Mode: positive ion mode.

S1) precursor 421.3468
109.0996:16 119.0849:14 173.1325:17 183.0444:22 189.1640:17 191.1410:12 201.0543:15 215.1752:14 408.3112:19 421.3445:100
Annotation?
The ion is C30H45O+. A better scan would help confirm this. Elutes at 8.5 min.

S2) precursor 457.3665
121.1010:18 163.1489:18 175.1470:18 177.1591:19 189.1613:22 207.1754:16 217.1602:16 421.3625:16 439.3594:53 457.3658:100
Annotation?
The ion is C30H49O3+. Elutes at 8.5 min.

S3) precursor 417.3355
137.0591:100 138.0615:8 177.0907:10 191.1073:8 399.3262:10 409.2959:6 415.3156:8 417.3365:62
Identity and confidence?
Ion C27H45O3+, likely [M+H]+ of C27H44O3; structure open. Elutes at 8.5 min.
Assigned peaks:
- 137.0591: C8H9O2+
- 177.0907: C11H13O2+
- 417.3365: C27H45O3+ (precursor)

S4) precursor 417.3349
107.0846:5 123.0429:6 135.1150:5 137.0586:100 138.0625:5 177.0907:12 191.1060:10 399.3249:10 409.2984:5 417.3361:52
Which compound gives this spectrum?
Ion C27H45O3+, likely [M+H]+ of C27H44O3; structure open. Elutes at 8.6 min.
Assigned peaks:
- 107.0846: C8H11+
- 123.0429: C7H7O2+
- 137.0586: C8H9O2+
- 177.0907: C11H13O2+
- 191.1060: C12H15O2+
- 399.3249: C27H43O2+
- 417.3361: C27H45O3+ (precursor)

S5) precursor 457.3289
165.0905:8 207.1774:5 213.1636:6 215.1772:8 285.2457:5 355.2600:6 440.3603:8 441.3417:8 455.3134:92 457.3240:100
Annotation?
Low-mass fragments fit 165.0905 C10H13O2+. Formula candidates: C29H45O4+ 0.23. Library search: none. Elutes at 8.6 min.

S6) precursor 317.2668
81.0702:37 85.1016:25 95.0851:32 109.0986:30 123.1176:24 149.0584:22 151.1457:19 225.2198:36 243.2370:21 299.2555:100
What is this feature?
A weak lead: MG 15:0, C18H36O4, [M+H]+. Elutes at 8.6 min.

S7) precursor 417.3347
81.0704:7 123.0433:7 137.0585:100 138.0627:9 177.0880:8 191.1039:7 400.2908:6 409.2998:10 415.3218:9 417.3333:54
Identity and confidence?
Ion C27H45O3+, likely [M+H]+ of C27H44O3; structure open. Elutes at 8.6 min.
Assigned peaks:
- 81.0704: C6H9+
- 123.0433: C7H7O2+
- 137.0585: C8H9O2+
- 417.3333: C27H45O3+ (precursor)

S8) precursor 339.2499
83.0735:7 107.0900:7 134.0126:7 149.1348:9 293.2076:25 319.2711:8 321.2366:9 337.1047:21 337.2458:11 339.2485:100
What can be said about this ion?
[M+Na]+ of C18H36O4; a weak lead is 9,10-Dihydroxystearic acid, CCCCCCCCC(O)C(O)CCCCCCCC(=O)O or something close to it. Elutes at 8.6 min.

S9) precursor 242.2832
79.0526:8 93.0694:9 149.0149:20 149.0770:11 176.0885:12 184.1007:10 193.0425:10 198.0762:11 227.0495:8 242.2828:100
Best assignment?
Tentative composition C16H36N+. A better scan would help confirm this. Elutes at 8.6 min.

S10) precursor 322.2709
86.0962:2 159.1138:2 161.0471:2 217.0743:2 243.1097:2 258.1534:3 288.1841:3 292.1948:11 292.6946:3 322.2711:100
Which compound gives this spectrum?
Tentative composition C18H37NNaO2+. This ion alone may not settle the call. Elutes at 8.6 min.

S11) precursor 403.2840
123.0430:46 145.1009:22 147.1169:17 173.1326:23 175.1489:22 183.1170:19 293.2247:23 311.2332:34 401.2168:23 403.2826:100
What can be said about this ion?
Tentative composition C25H39O4+. Elutes at 8.6 min.

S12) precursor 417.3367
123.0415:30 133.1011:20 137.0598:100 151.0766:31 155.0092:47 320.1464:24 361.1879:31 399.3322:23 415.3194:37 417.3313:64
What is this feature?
Low-mass fragments fit 133.1011 C10H13+. No formula scored well. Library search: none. Elutes at 8.6 min.

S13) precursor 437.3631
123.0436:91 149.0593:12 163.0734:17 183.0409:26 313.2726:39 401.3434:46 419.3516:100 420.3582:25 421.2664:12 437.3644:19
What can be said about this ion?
Ion C27H49O4+, likely [M+H]+ of C27H48O4; structure open. Elutes at 8.6 min.
Assigned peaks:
- 123.0436: C7H7O2+
- 149.0593: C9H9O2+
- 313.2726: C19H37O3+
- 419.3516: C27H47O3+
- 420.3582: C27H48O3+•
- 437.3644: C27H49O4+ (precursor)

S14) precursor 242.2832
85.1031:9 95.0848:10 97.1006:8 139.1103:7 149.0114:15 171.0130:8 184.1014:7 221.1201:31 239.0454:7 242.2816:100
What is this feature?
Tentative composition C16H36N+. A better scan would help confirm this. Elutes at 8.6 min.

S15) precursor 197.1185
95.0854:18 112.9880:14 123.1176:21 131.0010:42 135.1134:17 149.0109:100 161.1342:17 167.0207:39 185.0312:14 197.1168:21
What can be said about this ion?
Precursor loses C2H2O3 to 123.1176. Low-mass fragments fit 95.0854 C7H11+. No formula scored well. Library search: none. Elutes at 8.7 min.

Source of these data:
Source: Mus musculus
Acquired on: maXis
Study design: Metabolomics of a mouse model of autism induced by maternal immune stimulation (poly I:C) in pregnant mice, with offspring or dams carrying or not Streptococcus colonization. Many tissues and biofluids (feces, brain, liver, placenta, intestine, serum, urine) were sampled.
This injection: treatment: poly I:C, no Streptococcus; material: feces
Study: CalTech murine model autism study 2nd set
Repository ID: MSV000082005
